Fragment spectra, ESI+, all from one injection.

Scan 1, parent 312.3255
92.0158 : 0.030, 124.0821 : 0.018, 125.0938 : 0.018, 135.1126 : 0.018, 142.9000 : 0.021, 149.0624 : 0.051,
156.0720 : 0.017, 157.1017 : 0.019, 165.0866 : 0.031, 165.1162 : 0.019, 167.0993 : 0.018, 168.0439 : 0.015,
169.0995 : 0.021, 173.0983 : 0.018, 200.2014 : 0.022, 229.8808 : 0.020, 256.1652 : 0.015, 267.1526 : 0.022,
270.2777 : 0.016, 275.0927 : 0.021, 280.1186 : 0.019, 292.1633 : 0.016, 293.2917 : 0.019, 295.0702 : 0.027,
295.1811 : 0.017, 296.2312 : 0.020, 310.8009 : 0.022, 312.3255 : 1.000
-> Ion formula probably C20H42NO+. Retention 8.8 min.

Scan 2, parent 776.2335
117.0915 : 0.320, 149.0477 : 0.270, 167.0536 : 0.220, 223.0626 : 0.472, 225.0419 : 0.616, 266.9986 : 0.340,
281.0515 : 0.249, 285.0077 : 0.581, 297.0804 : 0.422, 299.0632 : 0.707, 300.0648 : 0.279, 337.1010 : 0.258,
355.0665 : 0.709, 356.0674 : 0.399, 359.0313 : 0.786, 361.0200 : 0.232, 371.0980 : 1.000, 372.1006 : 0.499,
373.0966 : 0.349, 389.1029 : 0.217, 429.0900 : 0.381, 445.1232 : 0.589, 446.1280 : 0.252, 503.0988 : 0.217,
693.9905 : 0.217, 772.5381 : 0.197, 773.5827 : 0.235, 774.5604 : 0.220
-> Small ions: 117.0915 C6H13O2+. No formula scored well. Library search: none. Retention 9.0 min.

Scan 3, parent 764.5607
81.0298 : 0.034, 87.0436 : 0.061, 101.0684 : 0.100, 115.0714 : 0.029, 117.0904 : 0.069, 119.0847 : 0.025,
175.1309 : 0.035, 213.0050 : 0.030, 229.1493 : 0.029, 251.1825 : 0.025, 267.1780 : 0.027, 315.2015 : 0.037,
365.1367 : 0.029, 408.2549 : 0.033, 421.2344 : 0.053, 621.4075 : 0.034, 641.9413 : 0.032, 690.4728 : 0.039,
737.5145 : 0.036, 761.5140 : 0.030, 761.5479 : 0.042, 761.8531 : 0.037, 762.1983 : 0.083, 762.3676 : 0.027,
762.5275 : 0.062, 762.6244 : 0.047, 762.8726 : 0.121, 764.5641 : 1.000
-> The ion is C42H79NNaO9+. This ion alone may not settle the call. Retention 9.1 min.

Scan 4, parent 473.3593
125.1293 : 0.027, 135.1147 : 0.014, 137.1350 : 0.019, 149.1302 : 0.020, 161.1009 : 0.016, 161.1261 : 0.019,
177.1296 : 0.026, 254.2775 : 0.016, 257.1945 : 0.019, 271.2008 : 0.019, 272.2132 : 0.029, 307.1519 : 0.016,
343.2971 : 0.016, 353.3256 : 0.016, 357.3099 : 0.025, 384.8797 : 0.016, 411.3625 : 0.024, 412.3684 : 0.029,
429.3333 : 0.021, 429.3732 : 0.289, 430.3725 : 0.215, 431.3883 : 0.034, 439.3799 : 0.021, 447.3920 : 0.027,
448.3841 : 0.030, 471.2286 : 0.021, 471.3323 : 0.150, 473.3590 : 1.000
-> Ion formula probably C30H49O4+. This scan alone may not settle the call. Retention 8.8 min.

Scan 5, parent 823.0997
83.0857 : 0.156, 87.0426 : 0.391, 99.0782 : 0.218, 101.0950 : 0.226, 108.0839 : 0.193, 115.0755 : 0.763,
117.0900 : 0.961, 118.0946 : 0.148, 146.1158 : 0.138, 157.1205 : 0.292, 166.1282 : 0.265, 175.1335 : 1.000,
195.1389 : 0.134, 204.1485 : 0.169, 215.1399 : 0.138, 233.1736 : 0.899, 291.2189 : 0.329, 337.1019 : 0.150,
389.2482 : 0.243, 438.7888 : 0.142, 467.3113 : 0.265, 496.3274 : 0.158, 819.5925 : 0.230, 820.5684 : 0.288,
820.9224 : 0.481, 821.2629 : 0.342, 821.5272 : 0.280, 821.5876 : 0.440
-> Small ions: 115.0755 C6H11O2+, 87.0426 C4H7O2+, 83.0857 C6H11+. No formula scored well. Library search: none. Retention 9.0 min.

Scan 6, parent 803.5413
81.0301 : 0.154 (C3H6NaO+), 87.0428 : 1.000 (C4H7O2+), 99.0774 : 0.145, 101.0945 : 0.202 (C6H13O+), 115.0758 : 0.187 (C6H11O2+), 117.0899 : 0.393 (C6H13O2+),
118.0901 : 0.090, 157.1251 : 0.122, 175.1306 : 0.312, 200.1211 : 0.349, 203.1291 : 0.318, 229.1408 : 0.245,
233.1753 : 0.229 (C12H25O4+), 258.1625 : 0.385, 273.1779 : 0.095, 292.8726 : 0.081, 319.2119 : 0.089 (C16H31O6+), 320.2339 : 0.145 (C20H32O3+•),
345.2424 : 0.086 (C22H33O3+), 349.2372 : 0.080 (C21H33O4+), 425.3177 : 0.095, 487.3272 : 0.101 (C26H47O8+), 745.5150 : 0.078, 777.5427 : 0.086,
799.5538 : 0.092, 799.6470 : 0.081, 800.5407 : 0.146, 801.5601 : 0.160
-> Ion formula probably C48H76NaO8+. This scan alone may not settle the call. Retention 9.0 min.

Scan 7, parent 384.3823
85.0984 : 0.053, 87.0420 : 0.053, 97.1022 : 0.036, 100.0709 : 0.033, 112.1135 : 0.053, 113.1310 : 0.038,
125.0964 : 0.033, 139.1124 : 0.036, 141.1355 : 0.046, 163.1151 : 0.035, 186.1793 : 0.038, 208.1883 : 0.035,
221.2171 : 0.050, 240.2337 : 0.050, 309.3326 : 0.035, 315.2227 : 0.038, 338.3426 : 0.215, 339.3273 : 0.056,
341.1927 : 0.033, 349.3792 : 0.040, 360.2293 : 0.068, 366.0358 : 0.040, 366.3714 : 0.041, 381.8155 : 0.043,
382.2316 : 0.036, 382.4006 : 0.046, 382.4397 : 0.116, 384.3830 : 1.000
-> The ion is C24H50NO2+. Retention 8.9 min.

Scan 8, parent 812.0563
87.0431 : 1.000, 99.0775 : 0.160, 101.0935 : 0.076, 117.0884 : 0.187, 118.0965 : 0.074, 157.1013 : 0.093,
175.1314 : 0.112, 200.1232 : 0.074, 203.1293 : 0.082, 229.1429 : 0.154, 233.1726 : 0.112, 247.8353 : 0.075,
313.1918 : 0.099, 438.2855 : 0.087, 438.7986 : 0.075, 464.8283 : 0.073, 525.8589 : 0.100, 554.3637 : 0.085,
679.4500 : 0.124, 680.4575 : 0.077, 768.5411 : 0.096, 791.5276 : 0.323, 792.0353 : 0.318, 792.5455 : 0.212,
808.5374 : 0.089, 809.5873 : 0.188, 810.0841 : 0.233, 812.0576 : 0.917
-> Small ions: 157.1013 C12H13+, 118.0965 C4H12N3O+, 87.0431 C4H7O2+. No formula scored well. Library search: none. Retention 9.1 min.

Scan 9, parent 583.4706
95.0820 : 0.061, 109.0579 : 0.078, 122.1042 : 0.063, 125.0402 : 0.069, 125.1311 : 0.057 (C9H17+), 149.1296 : 0.061,
164.1611 : 0.071, 169.1194 : 0.063, 173.1286 : 0.097, 182.1130 : 0.071, 187.1489 : 0.059, 213.1491 : 0.065 (C12H21O3+),
236.0381 : 0.076, 255.2118 : 0.130, 265.2685 : 0.080, 289.2175 : 0.055, 308.1233 : 0.055, 322.7009 : 0.073,
398.3581 : 0.057, 423.3041 : 0.097, 423.3603 : 1.000 (C30H47O+), 424.3654 : 0.561 (C30H48O+•), 425.3722 : 0.103, 537.4782 : 0.063,
538.4227 : 0.059, 580.5128 : 0.055, 581.2783 : 0.069, 581.4348 : 0.109
-> Ion formula probably C38H63O4+. Retention 8.8 min.

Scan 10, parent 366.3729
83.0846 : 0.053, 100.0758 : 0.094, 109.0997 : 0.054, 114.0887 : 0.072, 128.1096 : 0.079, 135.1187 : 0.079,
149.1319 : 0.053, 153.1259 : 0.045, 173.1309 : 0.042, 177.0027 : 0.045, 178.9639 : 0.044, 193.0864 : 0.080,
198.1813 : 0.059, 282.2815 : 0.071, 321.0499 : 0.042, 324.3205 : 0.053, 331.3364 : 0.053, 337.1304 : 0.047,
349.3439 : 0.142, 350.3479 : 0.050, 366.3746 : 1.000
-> Likely the lipid FA 24:1 amide (C24H47NO, [M+H]+). Retention 8.9 min.

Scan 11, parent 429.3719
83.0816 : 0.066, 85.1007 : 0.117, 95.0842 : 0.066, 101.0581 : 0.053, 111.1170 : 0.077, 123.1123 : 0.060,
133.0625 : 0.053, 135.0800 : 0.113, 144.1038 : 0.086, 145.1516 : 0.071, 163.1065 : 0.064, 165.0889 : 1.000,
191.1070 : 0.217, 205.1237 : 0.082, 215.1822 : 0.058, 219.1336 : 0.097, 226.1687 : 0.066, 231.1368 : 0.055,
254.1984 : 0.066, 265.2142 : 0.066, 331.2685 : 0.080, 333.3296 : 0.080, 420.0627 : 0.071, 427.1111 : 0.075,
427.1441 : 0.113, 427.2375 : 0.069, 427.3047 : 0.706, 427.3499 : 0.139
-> Small ions: 163.1065 C6H15N2O3+, 111.1170 C8H15+, 85.1007 C6H13+. No formula scored well. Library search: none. Retention 9.1 min.

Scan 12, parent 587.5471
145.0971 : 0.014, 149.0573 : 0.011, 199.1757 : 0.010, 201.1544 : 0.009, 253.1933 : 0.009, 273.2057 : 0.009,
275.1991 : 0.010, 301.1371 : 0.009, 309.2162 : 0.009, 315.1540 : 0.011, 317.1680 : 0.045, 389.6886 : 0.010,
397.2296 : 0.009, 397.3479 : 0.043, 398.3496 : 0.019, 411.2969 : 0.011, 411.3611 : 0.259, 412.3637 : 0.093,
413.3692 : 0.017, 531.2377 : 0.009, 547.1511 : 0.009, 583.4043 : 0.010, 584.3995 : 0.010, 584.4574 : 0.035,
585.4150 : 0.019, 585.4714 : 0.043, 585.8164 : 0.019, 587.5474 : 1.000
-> Ion formula probably C36H72N2NaO2+. This ion alone may not settle the call. Retention 9.0 min.

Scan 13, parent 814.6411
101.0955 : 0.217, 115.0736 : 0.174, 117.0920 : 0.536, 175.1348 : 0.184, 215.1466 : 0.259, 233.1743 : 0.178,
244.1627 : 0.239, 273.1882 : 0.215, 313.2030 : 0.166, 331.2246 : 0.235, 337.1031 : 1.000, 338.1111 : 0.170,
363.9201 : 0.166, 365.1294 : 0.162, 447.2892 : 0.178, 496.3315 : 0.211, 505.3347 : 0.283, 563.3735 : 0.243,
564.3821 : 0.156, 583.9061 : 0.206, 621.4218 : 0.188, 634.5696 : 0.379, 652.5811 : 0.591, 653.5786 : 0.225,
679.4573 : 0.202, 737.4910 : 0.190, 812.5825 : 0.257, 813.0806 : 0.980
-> Ion formula probably C46H88NO10+. Retention 8.9 min.

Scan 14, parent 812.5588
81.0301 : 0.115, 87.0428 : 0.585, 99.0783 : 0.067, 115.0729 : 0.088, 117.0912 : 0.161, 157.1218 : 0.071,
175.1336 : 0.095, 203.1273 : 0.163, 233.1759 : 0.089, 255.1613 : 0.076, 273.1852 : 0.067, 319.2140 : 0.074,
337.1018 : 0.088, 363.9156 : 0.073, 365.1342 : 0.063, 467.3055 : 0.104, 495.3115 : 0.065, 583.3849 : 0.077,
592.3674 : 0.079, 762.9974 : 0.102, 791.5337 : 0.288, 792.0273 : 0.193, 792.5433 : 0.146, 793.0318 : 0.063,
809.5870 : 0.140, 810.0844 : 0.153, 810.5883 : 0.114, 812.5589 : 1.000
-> Small ions: 117.0912 C6H13O2+, 87.0428 C4H7O2+. No formula scored well. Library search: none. Retention 9.0 min.

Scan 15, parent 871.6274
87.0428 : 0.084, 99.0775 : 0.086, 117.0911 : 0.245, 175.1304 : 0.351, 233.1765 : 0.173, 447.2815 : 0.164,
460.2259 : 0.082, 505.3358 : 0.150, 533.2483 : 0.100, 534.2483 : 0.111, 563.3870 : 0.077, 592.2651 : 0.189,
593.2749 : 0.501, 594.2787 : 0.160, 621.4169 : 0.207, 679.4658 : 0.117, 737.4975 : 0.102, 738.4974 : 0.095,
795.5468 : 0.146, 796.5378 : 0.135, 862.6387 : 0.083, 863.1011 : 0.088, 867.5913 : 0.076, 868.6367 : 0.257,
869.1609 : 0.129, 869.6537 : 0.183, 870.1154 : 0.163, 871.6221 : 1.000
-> Small ions: 117.0911 C6H13O2+, 87.0428 C4H7O2+. No formula scored well. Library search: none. Retention 9.1 min.

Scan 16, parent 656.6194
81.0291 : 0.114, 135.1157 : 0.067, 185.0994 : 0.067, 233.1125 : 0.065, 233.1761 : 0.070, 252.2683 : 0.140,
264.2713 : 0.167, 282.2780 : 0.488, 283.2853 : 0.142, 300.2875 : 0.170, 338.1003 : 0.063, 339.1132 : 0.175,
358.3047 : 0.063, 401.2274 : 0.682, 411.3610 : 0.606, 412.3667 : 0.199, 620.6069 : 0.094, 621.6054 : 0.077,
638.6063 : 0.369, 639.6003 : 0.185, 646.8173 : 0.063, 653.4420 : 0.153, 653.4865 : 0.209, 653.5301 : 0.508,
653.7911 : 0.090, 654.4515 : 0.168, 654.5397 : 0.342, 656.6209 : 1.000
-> Ion formula probably C40H82NO5+. Some main peaks are unassigned, so the spectrum may be mixed. Retention 9.1 min.

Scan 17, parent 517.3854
101.0670 : 0.034, 108.1428 : 0.033, 135.1161 : 0.041 (C10H15+), 144.0624 : 0.037, 175.1319 : 0.038 (C9H19O3+), 195.1028 : 0.026,
229.1680 : 0.036, 233.1140 : 0.630 (C12H18NaO3+), 234.1182 : 0.089, 235.1308 : 0.143, 249.0610 : 0.027, 251.1263 : 0.059,
253.2589 : 0.027, 261.1493 : 0.047 (C16H21O3+), 262.1548 : 0.026, 306.6693 : 0.044, 319.2202 : 0.029, 331.2480 : 0.038 (C18H35O5+),
336.9133 : 0.027, 337.1045 : 0.038, 364.1851 : 0.030, 386.7707 : 0.033, 473.4460 : 0.030, 514.3542 : 0.070,
514.4281 : 0.048, 514.5270 : 0.029, 515.3502 : 0.369, 517.3813 : 1.000 (precursor)
-> C30H54NaO5+; most likely C30H54O5 as [M+Na]+. No structure assigned. This scan alone may not settle the call. Retention 8.8 min.

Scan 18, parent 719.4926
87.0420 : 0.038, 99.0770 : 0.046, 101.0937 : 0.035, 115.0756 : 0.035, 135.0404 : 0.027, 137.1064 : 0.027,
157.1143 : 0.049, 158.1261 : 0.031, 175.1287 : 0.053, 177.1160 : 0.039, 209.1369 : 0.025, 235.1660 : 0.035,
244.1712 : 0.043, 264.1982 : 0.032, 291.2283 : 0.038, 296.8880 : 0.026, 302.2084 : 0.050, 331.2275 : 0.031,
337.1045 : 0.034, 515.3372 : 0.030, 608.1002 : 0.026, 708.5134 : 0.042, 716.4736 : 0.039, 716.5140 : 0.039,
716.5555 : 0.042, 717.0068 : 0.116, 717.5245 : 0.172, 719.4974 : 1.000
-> Small ions: 137.1064 C8H13N2+, 115.0756 C6H11O2+. No formula scored well. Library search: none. Retention 8.9 min.

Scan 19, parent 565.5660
115.0739 : 0.013, 281.2944 : 0.106 (C18H37N2+), 282.2787 : 0.605 (C18H36NO+), 283.2818 : 0.128, 299.3060 : 0.143 (C18H39N2O+), 300.3079 : 0.048,
309.3261 : 0.129 (C20H41N2+), 310.3098 : 0.618 (C20H40NO+), 311.3133 : 0.110, 312.3191 : 0.026, 327.3375 : 0.129 (C20H43N2O+), 328.3379 : 0.025,
447.2943 : 0.014, 563.3790 : 0.017, 563.4257 : 0.015, 565.5662 : 1.000 (precursor)
-> [M+H]+ of C36H72N2O2; probably N-[2-(hexadecanoylamino)ethyl]octadecanamide, CCCCCCCCCCCCCCCCCC(=O)NCCNC(=O)CCCCCCCCCCCCCCC or a near isomer. Class: Fatty Acyls. Retention 9.0 min.
Possible structures for C36H72N2O2 [M+H]+ (probability): 0.73 N-[2-(hexadecanoylamino)ethyl]octadecanamide, CCCCCCCCCCCCCCCCCC(=O)NCCNC(=O)CCCCCCCCCCCCCCC; 0.27 not listed

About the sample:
Source: Homo sapiens
Acquired on: maXis
Material: feces
Title: Danone fermentation study
Tags: fecal, fermentation, fermented foods
Accession: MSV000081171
